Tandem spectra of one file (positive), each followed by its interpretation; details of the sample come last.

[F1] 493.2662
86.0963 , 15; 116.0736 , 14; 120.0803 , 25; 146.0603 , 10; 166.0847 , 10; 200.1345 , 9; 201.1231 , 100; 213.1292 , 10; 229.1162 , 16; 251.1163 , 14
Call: Fragments: 201.1231 C9H17N2O3+, 146.0603 C9H8NO+, 120.0803 C8H10N+, 86.0963 C5H12N+. Tentative composition C24H37N4O7+. tR 169 s.
Ranked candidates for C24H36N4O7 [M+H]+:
  Asp-Leu-Phe-Val, CC(C)CC(NC(=O)C(N)CC(=O)O)C(=O)NC(Cc1ccccc1)C(=O)NC(C(=O)O)C(C)C (0.16)
  something else (0.84)

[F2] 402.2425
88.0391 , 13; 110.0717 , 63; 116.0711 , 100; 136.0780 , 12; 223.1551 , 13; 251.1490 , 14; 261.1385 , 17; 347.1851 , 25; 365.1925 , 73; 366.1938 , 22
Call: Assigned ions: 116.0711 C5H10NO2+, 110.0717 C5H8N3+, 88.0391 C3H6NO2+. Tentative composition C19H36N3O4S+. tR 164 s.
Ranked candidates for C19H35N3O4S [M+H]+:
  N-Acetylleucyl-leucyl-methioninal, CSCCC(C=O)NC(=O)C(CC(C)C)NC(=O)C(CC(C)C)NC(C)=O (0.47)
  something else (0.53)

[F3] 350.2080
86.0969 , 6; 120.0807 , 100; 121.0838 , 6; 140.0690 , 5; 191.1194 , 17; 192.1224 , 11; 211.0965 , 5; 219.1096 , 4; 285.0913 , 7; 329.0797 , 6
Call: Main product ions: 211.0965 C11H15O4+, 192.1224 C8H18NO4+, 120.0807 C8H10N+, 86.0969 C5H12N+. Ion C18H28N3O4+, likely [M+H]+ of C18H27N3O4; structure open. tR 160 s.
Ranked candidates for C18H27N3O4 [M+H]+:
  Phe-Ala-Ile, CCC(C)C(NC(=O)C(C)NC(=O)C(N)Cc1ccccc1)C(=O)O (0.23)
  Ala-Phe-Ile, CCC(C)C(NC(=O)C(Cc1ccccc1)NC(=O)C(C)N)C(=O)O (0.13)
  Ala-Phe-Leu, CC(C)CC(NC(=O)C(Cc1ccccc1)NC(=O)C(C)N)C(=O)O (0.08)
  Phe-Leu-Ala, CC(C)CC(NC(=O)C(N)Cc1ccccc1)C(=O)NC(C)C(=O)O (0.06)
  Phe-Ile-Ala, CCC(C)C(NC(=O)C(N)Cc1ccccc1)C(=O)NC(C)C(=O)O (0.05)
  something else (0.45)

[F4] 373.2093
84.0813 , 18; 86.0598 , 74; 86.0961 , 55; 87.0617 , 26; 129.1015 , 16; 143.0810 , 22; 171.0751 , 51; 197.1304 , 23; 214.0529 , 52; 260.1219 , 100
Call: Tentative composition C16H29N4O6+. This scan alone may not settle the call. tR 115 s.

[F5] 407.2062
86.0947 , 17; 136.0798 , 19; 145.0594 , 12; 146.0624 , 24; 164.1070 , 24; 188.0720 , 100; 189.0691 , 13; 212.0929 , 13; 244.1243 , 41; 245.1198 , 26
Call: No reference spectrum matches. No confident formula. Low-mass fragments fit 164.1070 C10H14NO+. tR 129 s.

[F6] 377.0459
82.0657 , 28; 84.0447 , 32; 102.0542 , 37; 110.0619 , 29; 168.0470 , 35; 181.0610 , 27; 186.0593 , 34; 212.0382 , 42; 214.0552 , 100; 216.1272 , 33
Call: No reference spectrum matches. No confident formula. Low-mass fragments fit 102.0542 C4H8NO2+, 84.0447 C4H6NO+, 82.0657 C5H8N+. tR 114 s.

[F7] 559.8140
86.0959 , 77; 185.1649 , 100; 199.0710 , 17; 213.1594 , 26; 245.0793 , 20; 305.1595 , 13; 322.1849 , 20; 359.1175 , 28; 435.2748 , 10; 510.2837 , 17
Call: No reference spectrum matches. No confident formula. Low-mass fragments fit 86.0959 C5H12N+. tR 173 s.

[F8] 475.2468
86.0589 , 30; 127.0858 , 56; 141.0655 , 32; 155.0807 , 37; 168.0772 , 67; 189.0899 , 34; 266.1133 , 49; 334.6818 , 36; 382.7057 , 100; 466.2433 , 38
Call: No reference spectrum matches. No confident formula. Low-mass fragments fit 141.0655 C6H9N2O2+. tR 133 s.

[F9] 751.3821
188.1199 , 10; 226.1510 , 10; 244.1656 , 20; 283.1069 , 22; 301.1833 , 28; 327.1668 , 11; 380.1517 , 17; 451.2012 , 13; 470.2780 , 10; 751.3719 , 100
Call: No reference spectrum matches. No confident formula. tR 109 s.

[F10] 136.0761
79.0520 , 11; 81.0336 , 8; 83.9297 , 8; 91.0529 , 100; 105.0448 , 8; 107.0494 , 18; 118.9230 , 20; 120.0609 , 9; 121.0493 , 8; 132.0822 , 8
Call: Ion formula C8H10NO+; adduct and structure open. tR 106 s.

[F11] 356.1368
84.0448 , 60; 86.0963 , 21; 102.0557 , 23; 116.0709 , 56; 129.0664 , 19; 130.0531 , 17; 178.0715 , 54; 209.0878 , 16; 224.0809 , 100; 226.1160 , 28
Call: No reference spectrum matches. No confident formula. Low-mass fragments fit 116.0709 C5H10NO2+, 102.0557 C4H8NO2+, 86.0963 C5H12N+, 84.0448 C4H6NO+. tR 131 s.

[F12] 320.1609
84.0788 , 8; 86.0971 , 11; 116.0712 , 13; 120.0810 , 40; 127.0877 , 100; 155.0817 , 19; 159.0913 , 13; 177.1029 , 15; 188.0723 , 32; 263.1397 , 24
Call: Ion C16H22N3O4+, likely [M+H]+ of C16H21N3O4; structure open. This scan alone may not settle the call. tR 146 s.

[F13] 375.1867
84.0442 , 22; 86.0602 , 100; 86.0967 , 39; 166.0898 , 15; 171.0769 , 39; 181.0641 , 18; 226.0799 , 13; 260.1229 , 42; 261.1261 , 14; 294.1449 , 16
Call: Ion C15H27N4O7+, likely [M+H]+ of C15H26N4O7; structure open. This scan alone may not settle the call. tR 111 s.
Ranked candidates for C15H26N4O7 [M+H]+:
  Glu-Asn-Leu, CC(C)CC(NC(=O)C(CC(N)=O)NC(=O)C(N)CCC(=O)O)C(=O)O (0.17)
  Glu-Asn-Ile, CCC(C)C(NC(=O)C(CC(N)=O)NC(=O)C(N)CCC(=O)O)C(=O)O (0.06)
  something else (0.77)

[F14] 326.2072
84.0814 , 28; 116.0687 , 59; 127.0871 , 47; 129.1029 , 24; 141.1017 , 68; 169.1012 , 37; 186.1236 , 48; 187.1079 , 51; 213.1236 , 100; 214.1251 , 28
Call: Ion formula C16H28N3O4+; adduct and structure open. This scan alone may not settle the call. tR 108 s.

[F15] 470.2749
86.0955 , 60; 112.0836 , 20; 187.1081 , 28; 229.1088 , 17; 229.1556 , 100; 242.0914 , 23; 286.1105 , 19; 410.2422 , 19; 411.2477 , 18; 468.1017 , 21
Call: Tentative composition C24H40NO8+. This scan alone may not settle the call. Some main peaks are unassigned, so the spectrum may be mixed. tR 161 s.

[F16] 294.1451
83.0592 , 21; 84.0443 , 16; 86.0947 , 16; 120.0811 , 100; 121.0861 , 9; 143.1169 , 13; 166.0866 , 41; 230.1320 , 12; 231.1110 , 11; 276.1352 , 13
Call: Fragments: 276.1352 C14H18N3O3+, 166.0866 C9H12NO2+, 120.0811 C8H10N+, 84.0443 C4H6NO+. [M+H]+ of C14H19N3O4; probably Gln-Phe, NC(=O)CCC(N)C(=O)NC(Cc1ccccc1)C(=O)O or a near isomer. Class: Carboxylic acids and derivatives. tR 114 s.
Ranked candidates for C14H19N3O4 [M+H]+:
  Gln-Phe, NC(=O)CCC(N)C(=O)NC(Cc1ccccc1)C(=O)O (0.71)
  something else (0.29)

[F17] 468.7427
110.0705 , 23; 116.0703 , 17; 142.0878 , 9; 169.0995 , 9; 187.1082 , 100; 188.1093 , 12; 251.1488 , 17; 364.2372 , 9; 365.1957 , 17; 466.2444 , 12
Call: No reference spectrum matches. No confident formula. Low-mass fragments fit 116.0703 C5H10NO2+, 110.0705 C5H8N3+. tR 155 s.

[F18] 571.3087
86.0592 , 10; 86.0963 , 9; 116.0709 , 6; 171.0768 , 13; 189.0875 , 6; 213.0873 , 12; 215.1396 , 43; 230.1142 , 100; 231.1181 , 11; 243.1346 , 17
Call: Assigned ions: 230.1142 C9H16N3O4+, 215.1396 C10H19N2O3+, 171.0768 C7H11N2O3+, 116.0709 C5H10NO2+, 86.0963 C5H12N+, 86.0592 C4H8NO+. Tentative composition C25H43N6O9+. tR 142 s.
Ranked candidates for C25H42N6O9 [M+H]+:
  CCC(C)C(NC(=O)C(N)CCC(=O)O)C(=O)NC(C(=O)N1CCCC1C(=O)NC(CC(N)=O)C(=O)O)C(C)C (0.29)
  something else (0.71)

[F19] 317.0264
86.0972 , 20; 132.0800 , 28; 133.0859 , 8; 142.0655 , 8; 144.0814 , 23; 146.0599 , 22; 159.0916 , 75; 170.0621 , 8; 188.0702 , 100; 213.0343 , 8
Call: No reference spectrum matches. Tentative formulas, best first: C11H13N2O5S2+ 0.17; C10H13F2KN2O3P+ 0.10. Low-mass fragments fit 86.0972 C5H12N+. tR 161 s.

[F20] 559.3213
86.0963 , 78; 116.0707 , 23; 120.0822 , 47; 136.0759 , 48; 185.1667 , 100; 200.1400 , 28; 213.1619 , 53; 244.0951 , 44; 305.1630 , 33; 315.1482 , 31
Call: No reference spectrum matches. No confident formula. Low-mass fragments fit 136.0759 C8H10NO+, 116.0707 C5H10NO2+, 86.0963 C5H12N+. tR 167 s.

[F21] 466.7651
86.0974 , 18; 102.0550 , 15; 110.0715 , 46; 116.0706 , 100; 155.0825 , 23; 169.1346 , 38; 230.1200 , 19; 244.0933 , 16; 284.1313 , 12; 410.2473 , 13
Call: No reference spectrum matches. No confident formula. Low-mass fragments fit 116.0706 C5H10NO2+, 102.0550 C4H8NO2+. tR 165 s.

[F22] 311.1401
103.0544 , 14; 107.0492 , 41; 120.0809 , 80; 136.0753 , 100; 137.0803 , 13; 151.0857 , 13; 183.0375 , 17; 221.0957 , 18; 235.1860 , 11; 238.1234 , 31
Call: Fragments: 136.0753 C8H10NO+, 120.0809 C8H10N+. Ion C18H19N2O3+, likely [M+H]+ of C18H18N2O3; structure open. tR 168 s.
Ranked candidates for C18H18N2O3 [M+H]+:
  cyclo(L-Tyr-Phe), O=C1NC(Cc2ccc(O)cc2)C(=O)NC1Cc1ccccc1 (0.22)
  something else (0.78)

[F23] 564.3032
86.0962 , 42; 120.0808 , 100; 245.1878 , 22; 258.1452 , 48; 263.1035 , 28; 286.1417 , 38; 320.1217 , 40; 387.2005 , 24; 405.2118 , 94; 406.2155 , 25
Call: Fragment formulas: 405.2118 C20H29N4O5+, 120.0808 C8H10N+. Tentative composition C27H42N5O8+. tR 168 s.

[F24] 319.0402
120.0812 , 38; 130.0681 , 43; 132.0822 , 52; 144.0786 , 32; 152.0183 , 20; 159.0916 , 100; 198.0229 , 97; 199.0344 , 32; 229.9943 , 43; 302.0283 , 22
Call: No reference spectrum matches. No confident formula. tR 104 s.

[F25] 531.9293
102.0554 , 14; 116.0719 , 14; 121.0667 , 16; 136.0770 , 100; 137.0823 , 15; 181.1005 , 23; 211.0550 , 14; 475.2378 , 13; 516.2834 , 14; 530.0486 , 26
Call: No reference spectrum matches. No confident formula. Low-mass fragments fit 102.0554 C4H8NO2+. tR 167 s.

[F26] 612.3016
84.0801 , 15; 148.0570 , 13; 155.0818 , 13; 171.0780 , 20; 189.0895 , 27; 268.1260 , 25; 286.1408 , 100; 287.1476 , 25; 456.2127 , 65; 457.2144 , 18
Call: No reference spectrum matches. No confident formula. Low-mass fragments fit 155.0818 C7H11N2O2+, 84.0801 C5H10N+. tR 132 s.

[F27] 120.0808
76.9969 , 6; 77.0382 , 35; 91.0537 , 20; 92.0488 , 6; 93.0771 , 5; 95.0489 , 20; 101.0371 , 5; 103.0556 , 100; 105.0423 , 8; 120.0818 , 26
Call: Ion formula C8H10N+; adduct and structure open. This scan alone may not settle the call. tR 155 s.

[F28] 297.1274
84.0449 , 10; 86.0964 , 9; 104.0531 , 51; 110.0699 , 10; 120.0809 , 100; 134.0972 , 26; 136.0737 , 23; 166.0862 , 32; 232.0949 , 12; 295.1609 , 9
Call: Fragment formulas: 120.0809 C8H10N+, 104.0531 C4H10NS+. [M+H]+ of C14H20N2O3S; probably H-Met-Phe-OH, CSCCC(N)C(=O)NC(Cc1ccccc1)C(=O)O or a near isomer. Class: Carboxylic acids and derivatives. tR 150 s.
Ranked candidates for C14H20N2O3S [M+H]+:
  H-Met-Phe-OH, CSCCC(N)C(=O)NC(Cc1ccccc1)C(=O)O (0.46)
  something else (0.54)

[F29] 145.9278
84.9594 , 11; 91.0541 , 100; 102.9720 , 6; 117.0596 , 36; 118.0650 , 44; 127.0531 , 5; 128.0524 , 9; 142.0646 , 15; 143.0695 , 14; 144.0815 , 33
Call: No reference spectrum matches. No confident formula. tR 129 s.

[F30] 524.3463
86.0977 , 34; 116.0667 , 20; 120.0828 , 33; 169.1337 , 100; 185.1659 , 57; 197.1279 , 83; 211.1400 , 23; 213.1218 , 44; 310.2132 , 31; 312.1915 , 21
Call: Fragment formulas: 197.1279 C10H17N2O2+, 169.1337 C9H17N2O+. Tentative composition C26H46N5O6+. tR 160 s.
Ranked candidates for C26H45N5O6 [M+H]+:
  CC(C)CC(NC(=O)C(N)C(C)C)C(=O)N1CCCC1C(=O)NC(C(=O)N1CCCC1C(=O)O)C(C)C (0.10)
  something else (0.90)

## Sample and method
Source given for the study: multiple bacteria species
Instrument: maXis
Sample: medium: fecal culture medium with bile salts; time: 72 h anaerobic incubation; material: bacterial culture; method: polar C18 reverse phase, positive ESI, maXis Q-ToF; extract: methanol; strain: Bacteroides sp. 2_1_22
Title: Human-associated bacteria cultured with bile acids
